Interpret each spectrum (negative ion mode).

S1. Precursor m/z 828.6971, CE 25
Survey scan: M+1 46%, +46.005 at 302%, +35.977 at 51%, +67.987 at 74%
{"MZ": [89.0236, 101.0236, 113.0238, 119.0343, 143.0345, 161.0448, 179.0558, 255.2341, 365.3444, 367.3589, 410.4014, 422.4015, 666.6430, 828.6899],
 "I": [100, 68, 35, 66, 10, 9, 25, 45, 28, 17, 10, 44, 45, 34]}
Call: Ion formula C48H94NO9-; adduct and structure open. It comes off at 819 s.

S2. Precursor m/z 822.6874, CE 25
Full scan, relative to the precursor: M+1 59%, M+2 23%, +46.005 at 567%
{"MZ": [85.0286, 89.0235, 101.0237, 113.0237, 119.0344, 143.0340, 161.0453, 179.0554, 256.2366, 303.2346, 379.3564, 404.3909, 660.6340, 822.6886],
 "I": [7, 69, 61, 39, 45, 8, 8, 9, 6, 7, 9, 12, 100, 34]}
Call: Lipid HexCer 43:2;O2 (C49H93NO8, [M-H]-); chains and positions are not fixed. It comes off at 815 s.

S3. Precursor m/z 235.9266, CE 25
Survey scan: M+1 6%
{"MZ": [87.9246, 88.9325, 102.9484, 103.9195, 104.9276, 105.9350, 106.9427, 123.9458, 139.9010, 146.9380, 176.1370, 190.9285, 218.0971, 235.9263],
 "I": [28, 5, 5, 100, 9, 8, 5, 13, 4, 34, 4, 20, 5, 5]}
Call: Reads as inorganic or metal-containing ion. It comes off at 812 s.

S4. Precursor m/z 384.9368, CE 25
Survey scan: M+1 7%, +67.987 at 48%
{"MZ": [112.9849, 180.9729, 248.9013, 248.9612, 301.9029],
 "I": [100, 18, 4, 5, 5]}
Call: Reads as salt cluster ion (C6O6F9Na2-). It comes off at 817 s.

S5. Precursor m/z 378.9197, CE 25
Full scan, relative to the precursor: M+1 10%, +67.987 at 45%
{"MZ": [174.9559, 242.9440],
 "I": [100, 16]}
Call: Reads as inorganic or metal-containing ion. It comes off at 814 s.

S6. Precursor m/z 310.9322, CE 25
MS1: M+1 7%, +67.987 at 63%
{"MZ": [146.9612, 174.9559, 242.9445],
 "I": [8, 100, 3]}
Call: Reads as inorganic or metal-containing ion. It comes off at 814 s.

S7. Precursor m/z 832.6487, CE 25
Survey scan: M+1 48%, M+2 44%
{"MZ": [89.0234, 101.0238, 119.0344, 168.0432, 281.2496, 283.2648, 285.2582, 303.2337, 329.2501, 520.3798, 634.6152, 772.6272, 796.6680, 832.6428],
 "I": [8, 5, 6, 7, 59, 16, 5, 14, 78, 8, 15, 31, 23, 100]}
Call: Probably HexCer 41:1;O2, C47H91NO8, as [M+Cl]-. Another ion of the same compound would help confirm this. It comes off at 820 s.
Fragment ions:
832.6428 precursor
796.6680 C47H90NO8- (HCl lost)
772.6272 C45H87ClNO6- (C2H4O2 lost)
634.6152 C41H80NO3- (C6H11ClO5 lost)
520.3798 C28H55ClNO5-
329.2501 C22H33O2-
303.2337 C20H31O2-
283.2648 C18H35O2-
281.2496 C18H33O2-
168.0432 C5H11ClNO3-
119.0344 C4H7O4-
101.0238 C4H5O3-

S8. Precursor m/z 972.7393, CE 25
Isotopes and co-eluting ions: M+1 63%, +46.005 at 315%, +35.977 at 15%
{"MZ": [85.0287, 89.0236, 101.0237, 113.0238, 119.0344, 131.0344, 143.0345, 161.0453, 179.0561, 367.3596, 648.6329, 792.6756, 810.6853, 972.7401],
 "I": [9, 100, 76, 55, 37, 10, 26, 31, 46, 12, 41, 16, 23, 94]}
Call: Ion formula C54H102NO13-; adduct and structure open. It comes off at 823 s.

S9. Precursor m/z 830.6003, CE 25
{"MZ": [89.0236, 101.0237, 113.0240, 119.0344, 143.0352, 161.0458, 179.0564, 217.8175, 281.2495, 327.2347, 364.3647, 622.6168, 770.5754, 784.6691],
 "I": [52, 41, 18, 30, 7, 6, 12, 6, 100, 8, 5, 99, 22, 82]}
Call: Unassigned. The spectrum may be mixed. It comes off at 815 s.

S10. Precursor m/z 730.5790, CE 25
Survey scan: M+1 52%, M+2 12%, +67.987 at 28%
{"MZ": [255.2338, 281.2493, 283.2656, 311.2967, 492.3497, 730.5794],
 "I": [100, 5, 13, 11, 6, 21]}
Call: Ion C41H81NO7P-, likely [M-H]- of C41H82NO7P; structure open. It comes off at 815 s.
Fragment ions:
730.5794 precursor
311.2967 C20H39O2-
283.2656 C18H35O2-
281.2493 C18H33O2-
255.2338 C16H31O2-

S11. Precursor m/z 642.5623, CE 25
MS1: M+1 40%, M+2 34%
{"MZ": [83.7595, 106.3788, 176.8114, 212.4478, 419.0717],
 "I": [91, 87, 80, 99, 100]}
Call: Ion formula C39H77ClNO3-; adduct and structure open. Another ion of the same compound would help confirm this. Much of the strong signal is not assigned to this ion. It comes off at 816 s.

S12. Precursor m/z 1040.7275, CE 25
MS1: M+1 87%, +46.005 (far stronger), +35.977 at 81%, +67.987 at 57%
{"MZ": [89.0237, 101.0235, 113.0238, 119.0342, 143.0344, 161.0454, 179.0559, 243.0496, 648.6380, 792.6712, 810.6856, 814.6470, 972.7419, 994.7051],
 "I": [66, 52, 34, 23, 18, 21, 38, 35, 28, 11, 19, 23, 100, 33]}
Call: Ion formula C55H103NNaO15-; adduct and structure open. Another ion of the same compound would help confirm this. It comes off at 822 s.

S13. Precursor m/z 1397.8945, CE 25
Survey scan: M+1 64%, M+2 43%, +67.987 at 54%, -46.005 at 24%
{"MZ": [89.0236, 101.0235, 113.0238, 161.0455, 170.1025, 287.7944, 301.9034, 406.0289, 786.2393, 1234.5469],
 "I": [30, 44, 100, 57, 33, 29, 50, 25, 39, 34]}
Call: Ion formula probably C70H129N2O25-. It comes off at 819 s.

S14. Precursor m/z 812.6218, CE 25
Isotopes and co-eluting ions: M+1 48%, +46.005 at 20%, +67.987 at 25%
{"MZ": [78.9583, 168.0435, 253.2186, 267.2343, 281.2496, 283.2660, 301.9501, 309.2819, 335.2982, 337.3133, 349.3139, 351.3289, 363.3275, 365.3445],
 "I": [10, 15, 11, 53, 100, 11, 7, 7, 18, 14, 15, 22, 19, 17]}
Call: Ion C46H87NO8P-, likely [M-H]- of C46H88NO8P; structure open. It comes off at 815 s.
Fragment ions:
365.3445 C24H45O2-
363.3275 C24H43O2-
351.3289 C23H43O2-
337.3133 C22H41O2-
309.2819 C20H37O2-
283.2660 C18H35O2-
281.2496 C18H33O2-
267.2343 C17H31O2-
253.2186 C16H29O2-
168.0435 C4H11NO4P-
78.9583 O3P-

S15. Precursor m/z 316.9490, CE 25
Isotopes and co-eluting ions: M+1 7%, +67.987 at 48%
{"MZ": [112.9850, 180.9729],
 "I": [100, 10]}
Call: Reads as inorganic or metal-containing ion. It comes off at 816 s.

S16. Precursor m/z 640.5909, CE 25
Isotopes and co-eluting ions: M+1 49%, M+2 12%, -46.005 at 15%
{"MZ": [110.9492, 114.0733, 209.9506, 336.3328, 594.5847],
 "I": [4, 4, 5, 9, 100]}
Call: Ion formula C39H78NO5-; adduct and structure open. Likely class: Sphingolipids. This scan alone may not settle the call. It comes off at 811 s.
Fragment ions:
594.5847 C38H76NO3- (CH2O2 lost)

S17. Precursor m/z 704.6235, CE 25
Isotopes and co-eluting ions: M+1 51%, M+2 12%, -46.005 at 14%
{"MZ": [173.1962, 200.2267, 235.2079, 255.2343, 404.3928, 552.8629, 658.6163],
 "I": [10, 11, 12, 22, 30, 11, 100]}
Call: Ion formula probably C44H82NO5-. This scan alone may not settle the call. It comes off at 818 s.
Fragment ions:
658.6163 C43H80NO3- (CH2O2 lost)
255.2343 C16H31O2-
235.2079 C16H27O-

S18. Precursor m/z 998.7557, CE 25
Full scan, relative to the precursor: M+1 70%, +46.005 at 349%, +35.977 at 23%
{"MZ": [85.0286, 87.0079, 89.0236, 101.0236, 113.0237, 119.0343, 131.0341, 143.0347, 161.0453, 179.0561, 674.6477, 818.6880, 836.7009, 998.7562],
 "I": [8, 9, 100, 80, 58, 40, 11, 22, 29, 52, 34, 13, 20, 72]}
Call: Ion formula C56H104NO13-; adduct and structure open. It comes off at 818 s.

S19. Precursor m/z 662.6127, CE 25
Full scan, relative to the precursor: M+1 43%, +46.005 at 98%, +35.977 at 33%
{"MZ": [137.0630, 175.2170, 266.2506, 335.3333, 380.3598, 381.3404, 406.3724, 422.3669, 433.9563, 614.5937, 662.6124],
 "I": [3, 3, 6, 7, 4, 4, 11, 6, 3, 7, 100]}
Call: Ion formula C42H80NO4-; adduct and structure open. It comes off at 817 s.

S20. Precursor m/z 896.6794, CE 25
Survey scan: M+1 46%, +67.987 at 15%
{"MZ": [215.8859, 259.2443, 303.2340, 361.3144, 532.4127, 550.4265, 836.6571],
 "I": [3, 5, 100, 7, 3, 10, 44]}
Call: Probably PC O-42:4, C50H94NO7P, as [M+HCOO]-. It comes off at 816 s.
Fragment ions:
836.6571 C49H91NO7P- (C2H4O2 lost)
550.4265 C29H61NO6P-
303.2340 C20H31O2-
259.2443 C19H31-

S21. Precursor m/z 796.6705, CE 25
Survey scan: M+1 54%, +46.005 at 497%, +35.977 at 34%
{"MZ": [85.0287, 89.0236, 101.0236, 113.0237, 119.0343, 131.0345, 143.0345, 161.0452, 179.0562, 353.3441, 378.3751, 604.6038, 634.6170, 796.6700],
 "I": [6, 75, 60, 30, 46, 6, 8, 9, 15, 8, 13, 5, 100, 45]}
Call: Ion formula C47H90NO8-; adduct and structure open. Another ion of the same compound would help confirm this. It comes off at 823 s.

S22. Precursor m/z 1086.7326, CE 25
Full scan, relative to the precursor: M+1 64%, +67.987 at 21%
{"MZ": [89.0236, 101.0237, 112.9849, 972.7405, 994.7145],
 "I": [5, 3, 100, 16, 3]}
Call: Ion formula C56H105NNaO17-; adduct and structure open. Another ion of the same compound would help confirm this. It comes off at 823 s.

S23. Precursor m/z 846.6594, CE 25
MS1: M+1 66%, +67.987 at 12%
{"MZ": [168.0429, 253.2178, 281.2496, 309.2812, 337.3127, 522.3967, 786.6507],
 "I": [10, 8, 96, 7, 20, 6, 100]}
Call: Ion formula probably C47H93NO9P-. It comes off at 811 s.
Fragment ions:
337.3127 C22H41O2-
309.2812 C20H37O2-
281.2496 C18H33O2-
253.2178 C16H29O2-
168.0429 C4H11NO4P-

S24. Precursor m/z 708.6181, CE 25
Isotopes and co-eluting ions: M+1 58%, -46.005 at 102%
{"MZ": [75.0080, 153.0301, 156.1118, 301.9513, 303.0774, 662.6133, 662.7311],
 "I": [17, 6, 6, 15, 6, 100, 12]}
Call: Ion formula probably C43H82NO6-. This scan alone may not settle the call. It comes off at 817 s.
Fragment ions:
662.6133 C42H80NO4- (CH2O2 lost)

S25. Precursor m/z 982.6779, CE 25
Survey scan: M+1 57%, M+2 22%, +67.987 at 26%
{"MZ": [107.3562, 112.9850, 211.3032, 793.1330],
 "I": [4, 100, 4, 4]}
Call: Ion formula probably C52H98NNaO12P-. Another ion of the same compound would help confirm this. It comes off at 823 s.

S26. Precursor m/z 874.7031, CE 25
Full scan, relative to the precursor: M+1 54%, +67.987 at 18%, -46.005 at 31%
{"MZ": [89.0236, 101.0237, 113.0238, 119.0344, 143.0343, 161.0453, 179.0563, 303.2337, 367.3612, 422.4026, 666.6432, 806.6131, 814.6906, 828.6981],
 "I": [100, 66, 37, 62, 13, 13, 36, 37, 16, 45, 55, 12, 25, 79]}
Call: Ion formula C49H96NO11-; adduct and structure open. It comes off at 819 s.
Fragment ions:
828.6981 C48H94NO9- (CH2O2 lost)
666.6432 C42H84NO4-
422.4026 C27H52NO2-
303.2337 C20H31O2-
179.0563 C6H11O6-
161.0453 C6H9O5-
119.0344 C4H7O4-
113.0238 C5H5O3-

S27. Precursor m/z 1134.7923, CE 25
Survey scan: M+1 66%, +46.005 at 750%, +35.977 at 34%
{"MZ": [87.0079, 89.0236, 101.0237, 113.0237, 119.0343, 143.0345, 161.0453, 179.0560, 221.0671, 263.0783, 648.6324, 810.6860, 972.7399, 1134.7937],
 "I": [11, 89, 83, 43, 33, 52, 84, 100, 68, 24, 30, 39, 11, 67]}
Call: [M-H]- of C60H113NO18; a weak lead is CCCCCCCCCCCCCC=CC(O)C(COC1OC(COC2OC(CO)C(OC3OC(CO)C(O)C(O)C3O)C(O)C2O)C(O)C(O)C1O)NC(=O)CCCCCCCCCCCCCCCCCCCCCCC or something close to it. Likely class: Sphingolipids. It comes off at 811 s.
Chance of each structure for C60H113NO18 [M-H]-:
CCCCCCCCCCCCCC=CC(O)C(COC1OC(CO)C(OC2OC(CO)C(OC3OC(CO)C(O)C(O)C3O)C(O)C2O)C(O)C1O)NC(=O)CCCCCCCCCCCCCCCCCCCCCCC, p=0.05
CCCCCCCCCCCCCC=CC(O)C(COC1OC(CO)C(O)C(OC2OC(CO)C(O)C(O)C2O)C1OC1OC(CO)C(O)C(O)C1O)NC(=O)CCCCCCCCCCCCCCCCCCCCCCC, p=0.04
CCCCCCCCCCCCCC=CC(O)C(COC1OC(COC2OC(CO)C(OC3OC(CO)C(O)C(O)C3O)C(O)C2O)C(O)C(O)C1O)NC(=O)CCCCCCCCCCCCCCCCCCCCCCC, p=0.03
something else, p=0.88
Fragment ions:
1134.7937 precursor
972.7399 C54H102NO13- (C6H10O5 lost)
810.6860 C48H92NO8-
648.6324 C42H82NO3-
263.0783 C10H15O8-
221.0671 C8H13O7-
179.0560 C6H11O6-
161.0453 C6H9O5-
143.0345 C6H7O4-

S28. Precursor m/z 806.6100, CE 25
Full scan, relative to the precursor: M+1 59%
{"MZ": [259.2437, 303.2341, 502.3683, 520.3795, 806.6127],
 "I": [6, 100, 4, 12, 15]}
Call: Ion C47H85NO7P-, likely [M-H]- of C47H86NO7P; structure open. It comes off at 821 s.
Fragment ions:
806.6127 precursor
520.3795 C27H55NO6P-
303.2341 C20H31O2-
259.2437 C19H31-

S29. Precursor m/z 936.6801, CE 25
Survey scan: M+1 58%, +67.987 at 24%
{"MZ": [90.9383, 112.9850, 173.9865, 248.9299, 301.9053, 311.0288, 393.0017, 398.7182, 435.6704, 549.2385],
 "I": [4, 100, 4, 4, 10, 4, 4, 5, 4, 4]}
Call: Ion formula C51H93F3NO10-; adduct and structure open. Another ion of the same compound would help confirm this. It comes off at 815 s.

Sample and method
Species: Homo sapiens
Mass spectrometer: ABI Sciex 6600 TripleTOF
Preparation in this study: Cells washed with PBS, extracted with cold methanol/acetonitrile (1:1), dried, redissolved in acetonitrile/water; HILIC (BEH Amide) with ammonium acetate/hydroxide and acetonitrile gradient; AB Sciex 6600 TripleTOF, positive and negative modes.
Strain: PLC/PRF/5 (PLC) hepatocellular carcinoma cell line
Material: Cultured cells
Genotype: wild type
Sample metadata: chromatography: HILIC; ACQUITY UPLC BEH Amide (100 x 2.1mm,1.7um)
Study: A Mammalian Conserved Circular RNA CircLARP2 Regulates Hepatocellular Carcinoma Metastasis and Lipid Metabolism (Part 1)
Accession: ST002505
